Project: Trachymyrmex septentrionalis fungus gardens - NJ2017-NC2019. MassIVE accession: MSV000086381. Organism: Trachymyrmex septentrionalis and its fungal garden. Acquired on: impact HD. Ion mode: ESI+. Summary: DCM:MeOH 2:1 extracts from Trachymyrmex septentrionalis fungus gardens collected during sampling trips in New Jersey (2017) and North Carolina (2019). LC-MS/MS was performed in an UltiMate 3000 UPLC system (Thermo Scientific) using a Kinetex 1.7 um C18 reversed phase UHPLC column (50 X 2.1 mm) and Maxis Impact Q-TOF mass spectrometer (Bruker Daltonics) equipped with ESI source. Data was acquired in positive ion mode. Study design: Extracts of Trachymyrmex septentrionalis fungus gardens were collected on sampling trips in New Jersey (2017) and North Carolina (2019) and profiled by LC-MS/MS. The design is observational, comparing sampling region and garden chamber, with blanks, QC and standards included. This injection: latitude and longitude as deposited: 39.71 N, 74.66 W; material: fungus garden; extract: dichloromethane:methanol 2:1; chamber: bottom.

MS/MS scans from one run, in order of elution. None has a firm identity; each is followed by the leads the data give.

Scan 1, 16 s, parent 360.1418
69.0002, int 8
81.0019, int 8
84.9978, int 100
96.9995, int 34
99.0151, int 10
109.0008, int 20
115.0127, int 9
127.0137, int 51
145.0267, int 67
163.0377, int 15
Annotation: Candidate ion formulas, none certain: C15H26N3O3S2+ 0.13.

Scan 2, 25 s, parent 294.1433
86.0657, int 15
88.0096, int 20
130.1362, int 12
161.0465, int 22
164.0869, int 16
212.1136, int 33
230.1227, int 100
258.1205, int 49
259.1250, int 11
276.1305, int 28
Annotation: Neutral losses: 2 H2O to 258.1205.

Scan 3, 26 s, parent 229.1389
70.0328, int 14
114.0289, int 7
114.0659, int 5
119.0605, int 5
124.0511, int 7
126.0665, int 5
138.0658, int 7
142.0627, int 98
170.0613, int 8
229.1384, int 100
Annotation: Low-mass fragments fit 138.0658 C6H8N3O+.

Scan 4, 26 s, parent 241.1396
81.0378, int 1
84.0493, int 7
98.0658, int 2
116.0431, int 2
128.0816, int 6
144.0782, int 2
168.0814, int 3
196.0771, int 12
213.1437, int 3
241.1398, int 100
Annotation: Neutral losses: CO to 213.1437. Low-mass fragments fit 128.0816 C5H10N3O+.

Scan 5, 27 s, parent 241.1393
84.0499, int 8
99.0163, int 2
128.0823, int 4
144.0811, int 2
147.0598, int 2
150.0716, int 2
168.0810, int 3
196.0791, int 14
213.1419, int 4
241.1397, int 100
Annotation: Low-mass fragments fit 128.0823 C5H10N3O+.

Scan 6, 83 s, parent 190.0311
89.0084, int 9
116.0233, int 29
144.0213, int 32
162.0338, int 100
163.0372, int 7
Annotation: Reads as calcium adduct ion (CaC6H13NOCl+).

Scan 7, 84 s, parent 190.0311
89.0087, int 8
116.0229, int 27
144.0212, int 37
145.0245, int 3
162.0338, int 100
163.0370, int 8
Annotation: Reads as calcium adduct ion (CaC6H13NOCl+).

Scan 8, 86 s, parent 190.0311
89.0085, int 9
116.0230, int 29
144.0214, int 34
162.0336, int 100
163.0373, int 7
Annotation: Reads as calcium adduct ion (CaC6H13NOCl+).

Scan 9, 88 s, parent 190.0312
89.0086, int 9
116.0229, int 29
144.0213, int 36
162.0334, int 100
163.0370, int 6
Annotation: Reads as calcium adduct ion (CaC6H13NOCl+).

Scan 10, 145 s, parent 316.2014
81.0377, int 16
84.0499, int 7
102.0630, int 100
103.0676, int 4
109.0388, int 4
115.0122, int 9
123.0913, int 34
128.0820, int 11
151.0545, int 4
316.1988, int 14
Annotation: Low-mass fragments fit 128.0820 C5H10N3O+, 123.0913 C7H11N2+.

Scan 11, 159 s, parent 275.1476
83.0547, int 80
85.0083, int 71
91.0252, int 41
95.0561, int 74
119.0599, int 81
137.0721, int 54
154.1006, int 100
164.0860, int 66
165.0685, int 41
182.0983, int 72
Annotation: Not annotated.

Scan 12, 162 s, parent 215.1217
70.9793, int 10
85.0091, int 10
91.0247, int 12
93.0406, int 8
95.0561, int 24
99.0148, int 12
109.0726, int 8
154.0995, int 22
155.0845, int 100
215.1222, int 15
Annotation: No annotation.

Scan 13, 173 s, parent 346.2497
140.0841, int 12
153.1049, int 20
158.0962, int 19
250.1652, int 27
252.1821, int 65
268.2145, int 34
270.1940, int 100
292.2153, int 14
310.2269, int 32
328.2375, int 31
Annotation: Neutral losses: H2O to 328.2375, 2 H2O to 310.2269. Low-mass fragments fit 158.0962 C11H12N+.

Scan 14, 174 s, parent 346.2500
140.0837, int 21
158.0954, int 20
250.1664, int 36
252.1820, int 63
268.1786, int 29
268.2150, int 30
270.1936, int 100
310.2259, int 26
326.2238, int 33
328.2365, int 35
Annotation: No annotation.

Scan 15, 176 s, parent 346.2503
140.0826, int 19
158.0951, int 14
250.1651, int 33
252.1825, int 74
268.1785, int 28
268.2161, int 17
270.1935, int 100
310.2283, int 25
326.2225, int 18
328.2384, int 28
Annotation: Neutral losses: H2O to 328.2384, 2 H2O to 310.2283.

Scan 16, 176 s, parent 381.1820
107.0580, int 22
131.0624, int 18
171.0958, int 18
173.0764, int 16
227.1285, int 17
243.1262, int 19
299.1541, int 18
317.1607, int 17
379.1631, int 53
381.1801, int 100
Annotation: Tentative composition C22H25N2O4+.

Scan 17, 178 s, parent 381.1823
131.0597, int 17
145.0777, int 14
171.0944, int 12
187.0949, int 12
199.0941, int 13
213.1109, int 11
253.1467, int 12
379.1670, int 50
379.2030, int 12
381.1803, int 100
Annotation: Tentative composition C22H25N2O4+. A better scan would help confirm this.

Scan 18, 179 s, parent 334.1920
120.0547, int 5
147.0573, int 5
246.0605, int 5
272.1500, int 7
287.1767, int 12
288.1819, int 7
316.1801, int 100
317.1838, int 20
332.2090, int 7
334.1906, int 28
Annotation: Candidate ion formulas, none certain: C21H24N3O+ 0.72. Top candidate: [M+H]+ of C21H23N3O. If C21H24N3O+: peaks explained: 316.1801 C21H22N3+, 120.0547 C6H6N3+. Neutral losses: H2O to 316.1801.

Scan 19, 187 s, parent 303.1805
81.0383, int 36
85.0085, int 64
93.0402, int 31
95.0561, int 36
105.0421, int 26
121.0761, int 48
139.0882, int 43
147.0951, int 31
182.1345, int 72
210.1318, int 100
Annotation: Low-mass fragments fit 121.0761 C7H9N2+.

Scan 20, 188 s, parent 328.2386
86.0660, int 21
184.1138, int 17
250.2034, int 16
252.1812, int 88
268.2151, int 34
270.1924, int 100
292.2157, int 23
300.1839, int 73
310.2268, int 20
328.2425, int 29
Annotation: Neutral losses: H2O to 310.2268, 2 H2O to 292.2157.

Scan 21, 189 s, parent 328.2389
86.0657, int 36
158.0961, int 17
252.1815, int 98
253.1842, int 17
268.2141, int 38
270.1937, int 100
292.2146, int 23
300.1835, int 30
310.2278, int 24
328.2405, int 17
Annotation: Neutral losses: H2O to 310.2278. Low-mass fragments fit 158.0961 C11H12N+.

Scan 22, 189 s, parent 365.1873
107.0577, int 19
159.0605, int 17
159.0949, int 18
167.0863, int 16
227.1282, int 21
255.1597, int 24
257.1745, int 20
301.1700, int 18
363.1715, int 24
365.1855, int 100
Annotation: Tentative composition C22H25N2O3+. A better scan would help confirm this.

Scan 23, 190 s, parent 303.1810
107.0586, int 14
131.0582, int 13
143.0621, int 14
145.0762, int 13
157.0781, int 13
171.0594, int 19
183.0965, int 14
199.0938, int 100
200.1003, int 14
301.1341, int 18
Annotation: Low-mass fragments fit 145.0762 C9H9N2+.

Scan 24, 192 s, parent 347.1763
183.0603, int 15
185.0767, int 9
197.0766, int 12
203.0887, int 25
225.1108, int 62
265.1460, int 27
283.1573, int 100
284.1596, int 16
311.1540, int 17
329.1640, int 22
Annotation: Tentative composition C22H23N2O2+. Another ion of the same compound would help confirm this.
Fragment ions: 329.1640 C22H21N2O+ loss of H2O; 311.1540 C22H19N2+ loss of 2 H2O; 283.1573 C18H21NO2+•; 265.1460 C18H19NO+•

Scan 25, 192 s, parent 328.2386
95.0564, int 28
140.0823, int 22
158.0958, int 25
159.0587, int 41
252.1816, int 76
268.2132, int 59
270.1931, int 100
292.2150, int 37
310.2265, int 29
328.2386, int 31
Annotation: Neutral losses: H2O to 310.2265. Low-mass fragments fit 140.0823 C6H10N3O+.

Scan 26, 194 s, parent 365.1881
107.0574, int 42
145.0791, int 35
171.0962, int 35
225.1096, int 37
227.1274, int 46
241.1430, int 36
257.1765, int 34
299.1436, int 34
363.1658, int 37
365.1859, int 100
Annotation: Tentative composition C22H25N2O3+. A better scan would help confirm this.

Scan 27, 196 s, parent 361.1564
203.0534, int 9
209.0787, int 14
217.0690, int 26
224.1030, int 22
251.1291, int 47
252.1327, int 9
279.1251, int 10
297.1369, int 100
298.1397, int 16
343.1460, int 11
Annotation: Tentative composition C19H22FN2O4+. A better scan would help confirm this.

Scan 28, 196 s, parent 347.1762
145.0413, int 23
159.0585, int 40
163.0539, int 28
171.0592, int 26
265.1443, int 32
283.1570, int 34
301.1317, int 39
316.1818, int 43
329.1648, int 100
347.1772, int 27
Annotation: Tentative composition C22H23N2O2+. Another ion of the same compound would help confirm this. Some main peaks are unassigned, so the spectrum may be mixed.

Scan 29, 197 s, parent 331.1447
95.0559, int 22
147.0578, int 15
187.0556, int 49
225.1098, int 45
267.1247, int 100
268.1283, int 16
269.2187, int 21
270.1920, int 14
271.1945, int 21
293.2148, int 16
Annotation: Unknown.

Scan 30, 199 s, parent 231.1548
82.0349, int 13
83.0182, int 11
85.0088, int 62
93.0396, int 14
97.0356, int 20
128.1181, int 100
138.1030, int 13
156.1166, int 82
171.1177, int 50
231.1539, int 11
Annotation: Low-mass fragments fit 128.1181 C6H14N3+.
